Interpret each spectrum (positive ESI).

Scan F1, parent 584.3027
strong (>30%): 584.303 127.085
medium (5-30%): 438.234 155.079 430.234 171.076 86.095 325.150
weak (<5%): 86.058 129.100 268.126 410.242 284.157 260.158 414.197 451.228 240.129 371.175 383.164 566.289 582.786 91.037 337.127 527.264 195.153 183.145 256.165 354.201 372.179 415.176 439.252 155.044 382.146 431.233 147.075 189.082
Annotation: Ion C25H42N7O9+, likely [M+H]+ of C25H41N7O9; structure open. tR 1.3 min.
Peaks: 584.303 C25H42N7O9+ precursor | 566.289 C25H40N7O8+ | 438.234 C20H32N5O6+ | 430.234 C23H32N3O5+ | 414.197 C17H28N5O7+ | 383.164 C15H23N6O6+ | 372.179 C21H26NO5+ | 371.175 C12H27N4O9+ | 354.201 C17H28N3O5+ | 337.127 C17H21O7+ | 256.165 C12H22N3O3+ | 240.129 C6H18N5O5+ | 171.076 C7H11N2O3+ | 155.079 C5H9N5O+• | 86.095 C5H12N+

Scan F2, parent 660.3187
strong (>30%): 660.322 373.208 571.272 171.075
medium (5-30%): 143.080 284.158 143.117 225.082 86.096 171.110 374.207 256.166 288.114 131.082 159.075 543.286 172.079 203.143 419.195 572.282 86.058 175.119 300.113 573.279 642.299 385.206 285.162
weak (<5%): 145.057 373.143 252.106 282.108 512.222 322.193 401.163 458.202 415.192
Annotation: Tentative composition C27H46N7O12+. tR 1.3 min.
Peaks: 660.322 C27H46N7O12+ precursor | 573.279 C25H41N4O11+ | 571.272 C24H39N6O10+ | 458.202 C21H32NO10+ | 374.207 C20H28N3O4+ | 256.166 C12H22N3O3+ | 225.082 C5H13N4O6+ | 203.143 C14H19O+ | 175.119 C6H15N4O2+ | 143.117 C7H15N2O+ | 143.080 C6H11N2O2+ | 131.082 C5H11N2O2+ | 86.096 C5H12N+

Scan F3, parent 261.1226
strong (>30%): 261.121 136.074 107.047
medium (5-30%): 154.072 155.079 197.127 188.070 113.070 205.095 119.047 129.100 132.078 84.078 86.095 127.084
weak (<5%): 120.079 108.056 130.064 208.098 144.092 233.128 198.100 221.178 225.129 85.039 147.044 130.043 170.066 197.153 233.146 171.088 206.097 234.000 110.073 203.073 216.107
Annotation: [M+H]+ of C14H16N2O3; probably cyclo(tyrosyl-prolyl), O=C1NC(Cc2ccc(O)cc2)C(=O)N2CCCC12 or a near isomer. tR 1.3 min.

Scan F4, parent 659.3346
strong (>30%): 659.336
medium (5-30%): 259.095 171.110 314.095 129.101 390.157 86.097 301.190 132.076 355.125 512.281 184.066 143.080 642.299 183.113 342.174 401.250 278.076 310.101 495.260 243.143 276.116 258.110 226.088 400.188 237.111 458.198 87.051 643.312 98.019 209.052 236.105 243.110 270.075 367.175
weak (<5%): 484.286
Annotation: Ion C27H47N8O11+, likely [M+H]+ of C27H46N8O11; structure open. A better scan would help confirm this. tR 1.6 min.
Peaks: 643.312 C27H45N7O11+• | 390.157 C9H24N7O10+ | 367.175 C19H27O7+ | 301.190 C18H25N2O2+ | 276.116 C5H18N5O8+ | 243.143 C10H19N4O3+ | 183.113 C9H15N2O2+ | 143.080 C6H11N2O2+ | 132.076 C4H10N3O2+ | 86.097 C5H12N+

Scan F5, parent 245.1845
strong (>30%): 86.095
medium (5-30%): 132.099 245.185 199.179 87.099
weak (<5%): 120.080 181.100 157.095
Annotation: Ion C12H25N2O3+, likely [M+H]+ of C12H24N2O3; structure open. A better scan would help confirm this. tR 1.4 min.
Peaks: 245.185 C12H25N2O3+ precursor | 199.179 C11H23N2O+ | 86.095 C5H12N+
Possible structures for C12H24N2O3 [M+H]+ (probability): Leucylleucine, CC(C)CC(N)C(=O)NC(CC(C)C)C(=O)O: 20% | H-Leu-Ile-OH, CCC(C)C(NC(=O)C(N)CC(C)C)C(=O)O: 6% | H-Ile-Leu-OH, CCC(C)C(N)C(=O)NC(CC(C)C)C(=O)O: 3% | other: 71%

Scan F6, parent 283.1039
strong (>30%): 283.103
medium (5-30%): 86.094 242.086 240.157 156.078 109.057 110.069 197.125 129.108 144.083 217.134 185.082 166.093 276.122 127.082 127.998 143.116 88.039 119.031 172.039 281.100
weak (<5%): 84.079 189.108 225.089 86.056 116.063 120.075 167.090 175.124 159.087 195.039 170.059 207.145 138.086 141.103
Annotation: Ion formula C14H16N2NaO3+; adduct and structure open. Another ion of the same compound would help confirm this. tR 1.5 min.

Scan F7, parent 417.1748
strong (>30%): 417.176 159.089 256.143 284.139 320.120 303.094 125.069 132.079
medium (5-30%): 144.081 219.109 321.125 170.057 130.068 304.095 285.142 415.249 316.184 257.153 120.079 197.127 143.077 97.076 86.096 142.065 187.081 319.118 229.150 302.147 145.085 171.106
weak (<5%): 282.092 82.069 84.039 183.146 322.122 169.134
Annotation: [M+H]+ of C20H24N4O6; probably O=C(O)CC(NC(=O)C(Cc1c[nH]c2ccccc12)NC(=O)C1CCCN1)C(=O)O or a near isomer. tR 1.4 min.
Peaks: 417.176 C20H25N4O6+ precursor | 284.139 C16H18N3O2+ | 257.153 C17H21O2+ | 256.143 C15H18N3O+ | 219.109 C7H15N4O4+ | 197.127 C10H17N2O2+ | 187.081 C6H11N4O3+ | 169.134 C9H17N2O+ | 144.081 C10H10N+ | 142.065 C10H8N+ | 132.079 C9H10N+ | 97.076 C5H9N2+ | 86.096 C5H12N+
Possible structures for C20H24N4O6 [M+H]+ (probability): O=C(O)CC(NC(=O)C(Cc1c[nH]c2ccccc12)NC(=O)C1CCCN1)C(=O)O: 77% | other: 23%

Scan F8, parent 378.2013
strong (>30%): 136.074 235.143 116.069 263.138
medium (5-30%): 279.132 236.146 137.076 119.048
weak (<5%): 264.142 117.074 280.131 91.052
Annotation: [M+H]+ of C19H27N3O5; probably Tyr-Val-Pro, CC(C)C(NC(=O)C(N)Cc1ccc(O)cc1)C(=O)N1CCCC1C(=O)O or a near isomer. Class: Carboxylic acids and derivatives. tR 1.3 min.
Peaks: 279.132 C14H19N2O4+ | 263.138 C14H19N2O3+ | 235.143 C13H19N2O2+ | 136.074 C8H10NO+
Possible structures for C19H27N3O5 [M+H]+ (probability): Tyr-Val-Pro, CC(C)C(NC(=O)C(N)Cc1ccc(O)cc1)C(=O)N1CCCC1C(=O)O: 70% | Val-Tyr-Pro, CC(C)C(N)C(=O)NC(Cc1ccc(O)cc1)C(=O)N1CCCC1C(=O)O: 12% | other: 18%

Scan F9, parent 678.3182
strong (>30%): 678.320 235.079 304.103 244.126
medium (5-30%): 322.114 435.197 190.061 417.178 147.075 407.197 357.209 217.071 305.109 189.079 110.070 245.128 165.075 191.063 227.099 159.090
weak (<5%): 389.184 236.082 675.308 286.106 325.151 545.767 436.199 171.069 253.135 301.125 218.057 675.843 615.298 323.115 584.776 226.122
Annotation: Tentative composition C29H44N9O10+. tR 1.4 min.
Peaks: 678.320 C29H44N9O10+ precursor | 417.178 C20H25N4O6+ | 226.122 C15H16NO+ | 190.061 C9H8N3O2+ | 189.079 C11H11NO2+• | 165.075 C6H13O5+ | 159.090 C10H11N2+ | 110.070 C5H8N3+

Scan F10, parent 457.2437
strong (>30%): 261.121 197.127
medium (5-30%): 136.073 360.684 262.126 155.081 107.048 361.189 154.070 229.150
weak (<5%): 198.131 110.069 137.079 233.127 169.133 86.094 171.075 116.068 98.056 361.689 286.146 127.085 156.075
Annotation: [M+H]+ of C24H32N4O5; a weak lead is Mabetailiamide, CC(C)C1NC(=O)C2CCCN2C(=O)C(Cc2ccc(O)cc2)NC(=O)C2CCCN2C1=O or something close to it. Class: Carboxylic acids and derivatives. tR 1.5 min.
Peaks: 361.189 C23H25N2O2+ | 261.121 C14H17N2O3+ | 233.127 C13H17N2O2+ | 197.127 C10H17N2O2+ | 155.081 C7H11N2O2+ | 154.070 C4H12NO5+ | 107.048 C7H7O+
Possible structures for C24H32N4O5 [M+H]+ (probability): Mabetailiamide, CC(C)C1NC(=O)C2CCCN2C(=O)C(Cc2ccc(O)cc2)NC(=O)C2CCCN2C1=O: 57% | other: 43%

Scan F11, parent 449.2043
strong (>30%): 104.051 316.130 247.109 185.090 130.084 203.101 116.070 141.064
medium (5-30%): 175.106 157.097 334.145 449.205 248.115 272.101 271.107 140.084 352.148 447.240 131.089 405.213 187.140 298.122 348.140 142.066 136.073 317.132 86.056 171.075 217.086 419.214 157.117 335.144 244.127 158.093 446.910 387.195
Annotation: Tentative composition C18H33N4O7S+. tR 1.5 min.
Peaks: 449.205 C18H33N4O7S+ precursor | 405.213 C17H33N4O5S+ | 352.148 C16H22N3O6+ | 335.144 C17H23N2O3S+ | 298.122 C13H20N3O3S+ | 247.109 C10H19N2O3S+ | 244.127 C10H18N3O4+ | 217.086 C13H13O3+ | 203.101 C8H15N2O4+ | 185.090 C8H13N2O3+ | 171.075 C7H11N2O3+ | 158.093 C6H12N3O2+ | 157.097 C7H13N2O2+ | 141.064 C6H9N2O2+ | 116.070 C5H10NO2+

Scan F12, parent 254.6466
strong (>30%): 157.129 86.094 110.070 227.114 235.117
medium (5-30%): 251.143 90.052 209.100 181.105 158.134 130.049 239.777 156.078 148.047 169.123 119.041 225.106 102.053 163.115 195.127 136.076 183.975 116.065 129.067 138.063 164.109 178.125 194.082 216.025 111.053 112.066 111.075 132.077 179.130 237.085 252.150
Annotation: No annotation. tR 1.2 min.

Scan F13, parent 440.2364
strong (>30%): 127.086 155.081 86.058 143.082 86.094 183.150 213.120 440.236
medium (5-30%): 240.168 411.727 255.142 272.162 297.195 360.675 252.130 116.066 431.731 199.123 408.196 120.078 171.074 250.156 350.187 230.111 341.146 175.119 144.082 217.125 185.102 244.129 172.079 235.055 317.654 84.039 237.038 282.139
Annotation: Tentative composition C25H34N3O2S+. A better scan would help confirm this. tR 1.3 min.
Peaks: 440.236 C25H34N3O2S+ precursor | 341.146 C20H23NO2S+• | 297.195 C19H25N2O+ | 272.162 C17H22NO2+ | 255.142 C14H23O2S+ | 252.130 C13H20N2OS+• | 250.156 C13H20N3O2+ | 237.038 C15H9OS+ | 230.111 C15H18S+• | 217.125 C11H21O2S+ | 199.123 C13H15N2+ | 183.150 C10H19N2O+ | 172.079 C8H14NOS+ | 155.081 C7H11N2O2+ | 143.082 C6H11N2O2+ | 127.086 C6H11N2O+

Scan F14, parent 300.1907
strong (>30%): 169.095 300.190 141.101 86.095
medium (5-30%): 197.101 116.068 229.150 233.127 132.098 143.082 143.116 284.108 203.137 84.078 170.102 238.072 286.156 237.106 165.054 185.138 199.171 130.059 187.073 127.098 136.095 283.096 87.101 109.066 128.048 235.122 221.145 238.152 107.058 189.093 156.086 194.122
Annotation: Tentative composition C14H26N3O4+. A better scan would help confirm this. Much of the strong signal is not assigned to this ion. tR 1.4 min.

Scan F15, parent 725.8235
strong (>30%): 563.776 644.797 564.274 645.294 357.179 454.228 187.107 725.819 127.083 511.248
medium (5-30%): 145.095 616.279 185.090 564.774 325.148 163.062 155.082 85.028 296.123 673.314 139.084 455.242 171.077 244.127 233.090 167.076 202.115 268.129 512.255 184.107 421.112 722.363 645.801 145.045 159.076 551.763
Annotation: By mass alone: 145.095 C6H13N2O2+, 85.028 C4H5O2+. tR 1.3 min.

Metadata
Study organism: Homo sapiens
Acquired on: maXis
Strain: Bacteroides sp. 9 1 42FAA
Medium: brain heart infusion broth
Material: culture supernatant
Setting: anaerobic
Extract: SPE, 100% methanol elution
Method: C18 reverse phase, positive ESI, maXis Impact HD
Dataset: HMP cultures full set
